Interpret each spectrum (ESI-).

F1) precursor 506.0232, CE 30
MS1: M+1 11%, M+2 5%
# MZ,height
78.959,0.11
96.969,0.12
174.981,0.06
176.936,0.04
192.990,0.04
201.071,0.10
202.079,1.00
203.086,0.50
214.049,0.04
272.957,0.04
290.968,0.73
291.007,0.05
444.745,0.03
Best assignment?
Unassigned. Eluted at 5.5 min.

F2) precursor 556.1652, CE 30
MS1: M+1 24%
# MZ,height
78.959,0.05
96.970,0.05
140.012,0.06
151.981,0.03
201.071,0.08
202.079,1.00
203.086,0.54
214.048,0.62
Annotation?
Formula candidates: C17H35NO17P-, score 0.56. If C17H35NO17P-: main product ions: 214.048 C5H13NO6P-, 140.012 C2H7NO4P-, 96.970 H2O4P-, 78.959 O3P-. Eluted at 5.5 min.

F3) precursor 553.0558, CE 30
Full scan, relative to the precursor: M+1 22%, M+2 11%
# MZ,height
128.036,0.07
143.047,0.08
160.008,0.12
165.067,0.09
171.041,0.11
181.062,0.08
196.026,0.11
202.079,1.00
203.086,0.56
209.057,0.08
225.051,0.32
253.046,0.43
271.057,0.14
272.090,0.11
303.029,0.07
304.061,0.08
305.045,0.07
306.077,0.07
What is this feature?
Formula candidates: C25H17N2O11S-, score 0.54. Top candidate: [M-H]- of C25H18N2O11S. If C25H17N2O11S-: assigned ions: 306.077 C18H12NO4-, 304.061 C18H10NO4-, 253.046 C10H9N2O6-, 225.051 C9H9N2O5-, 209.057 C9H9N2O4-, 196.026 C8H6NO5-, 171.041 C6H7N2O4-, 160.008 C5H6NO3S-, 143.047 C5H7N2O3-, 128.036 C5H6NO3-. Eluted at 5.5 min.

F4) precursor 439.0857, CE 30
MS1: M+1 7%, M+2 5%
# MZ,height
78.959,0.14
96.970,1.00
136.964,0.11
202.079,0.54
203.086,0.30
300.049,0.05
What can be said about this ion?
Formula candidates: C13H20N4O11P-, score 0.23. Eluted at 5.5 min.

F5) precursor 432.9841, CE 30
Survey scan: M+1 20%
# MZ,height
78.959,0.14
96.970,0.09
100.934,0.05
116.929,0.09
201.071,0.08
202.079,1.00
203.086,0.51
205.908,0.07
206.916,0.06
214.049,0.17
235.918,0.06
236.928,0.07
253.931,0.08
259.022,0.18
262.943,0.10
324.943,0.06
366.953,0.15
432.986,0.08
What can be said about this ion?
Reads as inorganic or metal-containing ion. Eluted at 5.5 min.

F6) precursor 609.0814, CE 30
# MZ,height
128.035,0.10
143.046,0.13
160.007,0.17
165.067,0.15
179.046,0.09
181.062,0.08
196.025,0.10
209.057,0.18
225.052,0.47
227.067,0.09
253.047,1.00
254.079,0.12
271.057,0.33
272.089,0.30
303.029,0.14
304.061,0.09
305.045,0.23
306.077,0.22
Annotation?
No confident match or formula. Eluted at 5.5 min.

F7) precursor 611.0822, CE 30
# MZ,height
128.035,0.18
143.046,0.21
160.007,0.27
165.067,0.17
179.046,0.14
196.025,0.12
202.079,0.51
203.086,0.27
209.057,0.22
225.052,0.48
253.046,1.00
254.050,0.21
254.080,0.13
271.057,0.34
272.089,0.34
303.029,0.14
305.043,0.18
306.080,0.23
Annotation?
No annotation. The spectrum may be mixed. Eluted at 5.5 min.

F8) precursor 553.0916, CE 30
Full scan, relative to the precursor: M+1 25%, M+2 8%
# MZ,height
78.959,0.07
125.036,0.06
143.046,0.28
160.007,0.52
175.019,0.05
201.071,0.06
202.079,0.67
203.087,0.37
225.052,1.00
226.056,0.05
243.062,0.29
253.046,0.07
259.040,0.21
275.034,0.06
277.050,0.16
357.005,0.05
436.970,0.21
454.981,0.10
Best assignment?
Unknown. Eluted at 5.5 min.

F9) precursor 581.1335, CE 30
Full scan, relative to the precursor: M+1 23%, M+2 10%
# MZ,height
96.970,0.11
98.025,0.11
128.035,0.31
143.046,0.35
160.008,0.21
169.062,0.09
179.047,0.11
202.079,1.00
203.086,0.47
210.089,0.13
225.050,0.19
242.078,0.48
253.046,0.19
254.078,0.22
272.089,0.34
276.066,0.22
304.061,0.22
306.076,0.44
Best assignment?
No annotation. Eluted at 5.5 min.

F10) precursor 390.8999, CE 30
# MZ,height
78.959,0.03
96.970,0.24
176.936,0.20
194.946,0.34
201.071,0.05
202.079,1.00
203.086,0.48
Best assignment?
Probably not a sample metabolite as such: salt cluster ion, C4H11O12P2K2-. Eluted at 5.6 min.

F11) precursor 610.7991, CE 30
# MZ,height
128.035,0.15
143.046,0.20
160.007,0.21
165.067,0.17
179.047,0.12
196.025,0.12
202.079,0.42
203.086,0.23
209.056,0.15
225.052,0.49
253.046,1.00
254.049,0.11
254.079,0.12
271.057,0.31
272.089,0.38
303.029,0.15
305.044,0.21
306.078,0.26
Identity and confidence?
No confident match or formula. The spectrum may be mixed. Eluted at 5.6 min.

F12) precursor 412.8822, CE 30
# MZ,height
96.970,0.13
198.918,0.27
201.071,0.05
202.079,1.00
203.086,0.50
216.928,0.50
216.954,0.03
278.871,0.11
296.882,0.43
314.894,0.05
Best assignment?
Reads as inorganic or metal-containing ion. Eluted at 5.6 min.

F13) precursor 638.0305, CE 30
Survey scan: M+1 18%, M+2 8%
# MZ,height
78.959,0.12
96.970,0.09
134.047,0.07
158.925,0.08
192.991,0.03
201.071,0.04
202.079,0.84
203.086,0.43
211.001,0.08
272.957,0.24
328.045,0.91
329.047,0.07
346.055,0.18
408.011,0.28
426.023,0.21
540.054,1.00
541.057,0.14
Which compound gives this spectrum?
C15H23N5O17P3-; most likely C15H24N5O17P3 as [M-H]-. No structure assigned. Class: Purine nucleotides. Eluted at 5.6 min.
Possible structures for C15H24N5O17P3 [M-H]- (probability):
ADP-ribose 1''-phosphate, Nc1ncnc2c1ncn2C1OC(COP(=O)(O)OP(=O)(O)OCC2OC(OP(=O)(O)O)C(O)C2O)C(O)C1O, p=15%
ADP-ribose 2'-phosphate, Nc1ncnc2c1ncn2C1OC(COP(=O)(O)OP(=O)(O)OC2OC(CO)C(O)C2O)C(O)C1OP(=O)(O)O, p=12%
Nc1ncnc2c1ncn2C1OC(COP(=O)(O)OP(=O)(O)O)C(O)C1OP(=O)(O)OCC1OC(O)C(O)C1O, p=6%
Nc1ncnc2c1ncn2C1OC(COP(=O)(O)OP(=O)(O)OP(=O)(O)OCC2OC(O)C(O)C2O)C(O)C1O, p=6%
Nc1ncnc2c1ncn2C1OC(COP(=O)(O)OP(=O)(O)OCC2OC(O)C(O)C2O)C(O)C1OP(=O)(O)O, p=5%
other, p=56%
Assigned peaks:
78.959 O3P-
96.970 H2O4P-
134.047 C5H4N5-
272.957 C5H7O9P2-
540.054 C15H20N5O13P2-

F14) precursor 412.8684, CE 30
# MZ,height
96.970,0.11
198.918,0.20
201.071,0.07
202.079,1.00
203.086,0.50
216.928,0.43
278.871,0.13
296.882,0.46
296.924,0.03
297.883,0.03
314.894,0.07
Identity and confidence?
Reads as inorganic or metal-containing ion. The spectrum may be mixed. Eluted at 5.6 min.

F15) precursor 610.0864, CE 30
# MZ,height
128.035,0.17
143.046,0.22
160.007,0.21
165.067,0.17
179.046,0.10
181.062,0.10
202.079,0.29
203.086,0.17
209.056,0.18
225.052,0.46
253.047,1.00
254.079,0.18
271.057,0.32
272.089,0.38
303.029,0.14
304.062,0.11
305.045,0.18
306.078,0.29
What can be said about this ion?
Unassigned. The spectrum may be mixed. Eluted at 5.6 min.

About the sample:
Instrument: Thermo Orbitrap Exploris 120
Sample metadata: run type: pooled QC; material: Tumor cells; chromatography: HILIC; ACQUITY UPLC BEH Amide (150 x 2.1 mm, 1.7 μm)
Study: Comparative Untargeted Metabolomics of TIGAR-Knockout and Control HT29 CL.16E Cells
